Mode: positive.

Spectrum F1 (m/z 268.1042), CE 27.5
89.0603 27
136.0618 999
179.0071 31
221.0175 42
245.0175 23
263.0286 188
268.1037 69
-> [M+H]+ of C10H13N5O4, probably Adenosine, Nc1ncnc2c1ncn2C1OC(CO)C(O)C1O. (p = 0.81).
Chance of each structure for C10H13N5O4 [M+H]+: 0.81 Adenosine, Nc1ncnc2c1ncn2C1OC(CO)C(O)C1O; 0.19 none of these
Fragment ions: 268.1037: precursor; 136.0618: C5H6N5+ protonated adenine

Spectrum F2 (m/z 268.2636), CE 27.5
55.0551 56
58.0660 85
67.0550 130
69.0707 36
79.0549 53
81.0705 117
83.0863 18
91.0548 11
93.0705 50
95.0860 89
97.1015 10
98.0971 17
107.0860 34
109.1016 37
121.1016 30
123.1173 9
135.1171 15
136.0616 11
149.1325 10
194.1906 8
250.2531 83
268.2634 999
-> Likely formula C17H33NO ([M+H]+, ion C17H34NO+). (p = 0.83).
Fragment ions: 268.2634: precursor; 250.2531: C17H32N+ (loss of H2O); 194.1906: C13H24N+ (loss of C4H10O); 135.1171: C10H15+ (loss of C7H19NO); 123.1173: C9H15+ (loss of C8H19NO); 121.1016: C9H13+ (loss of C8H21NO); 109.1016: C8H13+ (loss of C9H21NO); 107.0860: C8H11+ (loss of C9H23NO); 98.0971: C6H12N+ (loss of C11H22O); 97.1015: C7H13+ (loss of C10H21NO); 95.0860: C7H11+ (loss of C10H23NO); 93.0705: C7H9+ (loss of C10H25NO); 91.0548: C7H7+ (loss of C10H27NO); 83.0863: C6H11+ (loss of C11H23NO); 81.0705: C6H9+ (loss of C11H25NO); 79.0549: C6H7+ (loss of C11H27NO); 69.0707: C5H9+ (loss of C12H25NO); 67.0550: C5H7+; 58.0660: C3H8N+; 55.0551: C4H7+

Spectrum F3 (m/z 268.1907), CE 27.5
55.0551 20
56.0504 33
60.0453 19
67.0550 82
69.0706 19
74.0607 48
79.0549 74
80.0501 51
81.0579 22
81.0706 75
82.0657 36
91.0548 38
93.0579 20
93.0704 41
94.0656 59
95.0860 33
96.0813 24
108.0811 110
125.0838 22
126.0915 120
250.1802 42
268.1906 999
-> Likely formula C15H25NO3 ([M+H]+, ion C15H26NO3+). (p = 0.72).
Fragment ions: 268.1906: precursor; 250.1802: C15H24NO2+ (loss of H2O); 126.0915: C7H12NO+ (loss of C8H14O2); 108.0811: C7H10N+ (loss of C8H16O3); 96.0813: C6H10N+ (loss of C9H16O3); 95.0860: C7H11+ (loss of C8H15NO3); 94.0656: C6H8N+ (loss of C9H18O3); 93.0704: C7H9+ (loss of C8H17NO3); 93.0579: C6H7N+•; 91.0548: C7H7+ (loss of C8H19NO3); 82.0657: C5H8N+ (loss of C10H18O3); 81.0706: C6H9+ (loss of C9H17NO3); 80.0501: C5H6N+ (loss of C10H20O3); 79.0549: C6H7+ (loss of C9H19NO3); 74.0607: C3H8NO+ (loss of C12H18O2); 69.0706: C5H9+ (loss of C10H17NO3); 67.0550: C5H7+; 60.0453: C2H6NO+; 56.0504: C3H6N+; 55.0551: C4H7+

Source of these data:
Source given for the study: Rostellularia procumbens
Mass spectrometer: Q Exactive
Project: Reference metabolome of Rostellularia procumbens, several tissues, redundant spectra removed
